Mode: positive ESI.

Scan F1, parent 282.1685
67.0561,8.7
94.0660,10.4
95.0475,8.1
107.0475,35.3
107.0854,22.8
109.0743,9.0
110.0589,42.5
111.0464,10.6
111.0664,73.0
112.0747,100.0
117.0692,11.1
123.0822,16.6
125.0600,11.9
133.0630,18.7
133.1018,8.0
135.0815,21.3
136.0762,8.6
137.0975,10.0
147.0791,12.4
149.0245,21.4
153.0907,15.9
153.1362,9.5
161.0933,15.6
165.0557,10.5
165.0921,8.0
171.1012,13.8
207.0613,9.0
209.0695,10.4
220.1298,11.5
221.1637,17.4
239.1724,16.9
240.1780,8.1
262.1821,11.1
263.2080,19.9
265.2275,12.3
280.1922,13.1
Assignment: By mass alone: 123.0822 C8H11O+, 94.0660 C6H8N+, 67.0561 C5H7+. Ranked ion formulas (unconfirmed): C15H24NO4+ (score 0.30, explains 71%). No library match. Retention time: 3.9 min.

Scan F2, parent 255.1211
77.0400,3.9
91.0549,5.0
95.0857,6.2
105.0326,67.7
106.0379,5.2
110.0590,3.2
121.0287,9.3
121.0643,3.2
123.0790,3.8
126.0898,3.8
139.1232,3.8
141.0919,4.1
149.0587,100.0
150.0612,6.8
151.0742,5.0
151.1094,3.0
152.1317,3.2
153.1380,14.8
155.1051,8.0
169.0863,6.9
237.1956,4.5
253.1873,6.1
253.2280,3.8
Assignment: [M+H]+ of C13H18O5; best candidate, uncertain: 2-[2-(2-hydroxyethoxy)ethoxy]ethyl benzoate, O=C(OCCOCCOCCO)c1ccccc1. A better scan would help confirm this. Retention time: 3.9 min.
Peak assignments: 91.0549 C7H7+; 95.0857 C7H11+; 105.0326 C7H5O+; 121.0287 C7H5O2+; 141.0919 C8H13O2+; 149.0587 C9H9O2+; 151.0742 C9H11O2+; 155.1051 C9H15O2+; 169.0863 C9H13O3+ (loss of C4H6O2)
Structure candidates for C13H18O5 [M+H]+, most likely first: 2-[2-(2-hydroxyethoxy)ethoxy]ethyl benzoate, O=C(OCCOCCOCCO)c1ccccc1, p=0.58; not listed, p=0.42

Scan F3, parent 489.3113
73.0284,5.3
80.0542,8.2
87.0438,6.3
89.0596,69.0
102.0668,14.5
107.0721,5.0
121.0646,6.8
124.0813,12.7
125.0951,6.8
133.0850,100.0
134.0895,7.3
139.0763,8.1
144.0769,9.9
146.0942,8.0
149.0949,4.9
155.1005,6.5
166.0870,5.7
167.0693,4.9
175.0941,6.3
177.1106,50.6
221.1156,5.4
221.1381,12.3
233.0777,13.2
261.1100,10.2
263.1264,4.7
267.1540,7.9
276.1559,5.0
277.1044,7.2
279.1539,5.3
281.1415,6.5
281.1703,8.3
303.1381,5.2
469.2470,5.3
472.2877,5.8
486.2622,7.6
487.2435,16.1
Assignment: By mass alone: 89.0596 C4H9O2+, 87.0438 C4H7O2+, 73.0284 C3H5O2+. Formula: undetermined. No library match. Retention time: 3.9 min.

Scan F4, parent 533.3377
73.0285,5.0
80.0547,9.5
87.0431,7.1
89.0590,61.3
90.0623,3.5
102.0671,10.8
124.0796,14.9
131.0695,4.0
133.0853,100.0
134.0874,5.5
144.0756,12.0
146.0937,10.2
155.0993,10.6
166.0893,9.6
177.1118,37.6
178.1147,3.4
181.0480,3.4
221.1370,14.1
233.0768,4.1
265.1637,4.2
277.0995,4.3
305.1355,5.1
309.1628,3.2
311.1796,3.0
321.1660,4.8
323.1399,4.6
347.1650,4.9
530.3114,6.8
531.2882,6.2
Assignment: By mass alone: 89.0590 C4H9O2+, 87.0431 C4H7O2+, 73.0285 C3H5O2+. Formula: undetermined. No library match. Retention time: 3.9 min.

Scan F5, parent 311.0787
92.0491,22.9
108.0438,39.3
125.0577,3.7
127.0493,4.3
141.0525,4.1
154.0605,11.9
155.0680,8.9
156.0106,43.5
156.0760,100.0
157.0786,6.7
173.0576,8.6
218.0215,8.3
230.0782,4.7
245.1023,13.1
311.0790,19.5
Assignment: Likely Sulfadimethoxine, COc1cc(NS(=O)(=O)c2ccc(N)cc2)nc(OC)n1 (C12H14N4O4S, [M+H]+). Retention time: 3.9 min.
Peak assignments: 92.0491 C6H6N+; 108.0438 C6H6NO+; 127.0493 C5H7N2O2+; 154.0605 C6H8N3O2+; 156.0106 C6H6NO2S+; 156.0760 C6H10N3O2+; 173.0576 C6H9N2O4+; 245.1023 C12H13N4O2+ (loss of H2O2S); 311.0790 precursor
Structure candidates for C12H14N4O4S [M+H]+, most likely first: Sulfadimethoxine, COc1cc(NS(=O)(=O)c2ccc(N)cc2)nc(OC)n1, p=0.79; sulphamoprine, COc1cc(OC)nc(NS(=O)(=O)c2ccc(N)cc2)n1, p=0.09; Sulfadoxine, COc1ncnc(NS(=O)(=O)c2ccc(N)cc2)c1OC, p=0.05; not listed, p=0.07

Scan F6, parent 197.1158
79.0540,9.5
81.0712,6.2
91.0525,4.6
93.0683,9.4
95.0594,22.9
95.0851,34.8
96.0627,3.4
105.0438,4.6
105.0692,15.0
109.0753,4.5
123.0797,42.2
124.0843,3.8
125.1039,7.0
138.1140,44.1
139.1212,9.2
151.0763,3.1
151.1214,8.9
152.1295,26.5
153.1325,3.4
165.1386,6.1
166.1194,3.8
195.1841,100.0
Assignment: Tentative composition C11H17O3+. Another ion of the same compound would help confirm this. Much of the strong signal is not assigned to this ion. Retention time: 4.0 min.

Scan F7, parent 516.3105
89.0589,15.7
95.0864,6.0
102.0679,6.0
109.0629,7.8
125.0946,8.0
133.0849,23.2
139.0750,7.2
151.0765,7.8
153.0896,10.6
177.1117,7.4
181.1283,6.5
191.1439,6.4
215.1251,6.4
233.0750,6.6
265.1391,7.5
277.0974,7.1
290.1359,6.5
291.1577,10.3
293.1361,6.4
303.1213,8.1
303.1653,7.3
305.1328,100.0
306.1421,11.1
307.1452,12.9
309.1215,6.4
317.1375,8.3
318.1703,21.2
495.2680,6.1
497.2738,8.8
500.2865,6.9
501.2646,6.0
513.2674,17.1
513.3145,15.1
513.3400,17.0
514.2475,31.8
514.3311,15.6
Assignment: By mass alone: 95.0864 C7H11+, 89.0589 C4H9O2+. Formula: undetermined. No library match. Retention time: 3.9 min.

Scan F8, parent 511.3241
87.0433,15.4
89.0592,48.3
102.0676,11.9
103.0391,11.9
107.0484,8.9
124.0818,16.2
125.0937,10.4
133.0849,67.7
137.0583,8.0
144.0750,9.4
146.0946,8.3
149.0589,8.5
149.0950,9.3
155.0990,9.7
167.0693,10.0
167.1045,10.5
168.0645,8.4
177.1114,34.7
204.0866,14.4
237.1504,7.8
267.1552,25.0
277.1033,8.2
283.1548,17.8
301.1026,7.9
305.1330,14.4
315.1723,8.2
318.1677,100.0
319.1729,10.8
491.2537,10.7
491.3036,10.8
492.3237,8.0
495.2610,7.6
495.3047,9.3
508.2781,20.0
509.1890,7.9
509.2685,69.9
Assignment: By mass alone: 89.0592 C4H9O2+, 87.0433 C4H7O2+. Formula: undetermined. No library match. Retention time: 3.9 min.

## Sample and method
Organism or sample type: Homo sapiens
MS platform: impact
Study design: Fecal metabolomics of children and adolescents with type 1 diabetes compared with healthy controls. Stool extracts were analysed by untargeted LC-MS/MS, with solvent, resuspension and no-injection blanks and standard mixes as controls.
Clinical group: healthy
Material: feces
Extract: methanol-water (1:1)
Method: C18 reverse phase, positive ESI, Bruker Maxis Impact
Data set: SEED Grants - - Fecal
Accession: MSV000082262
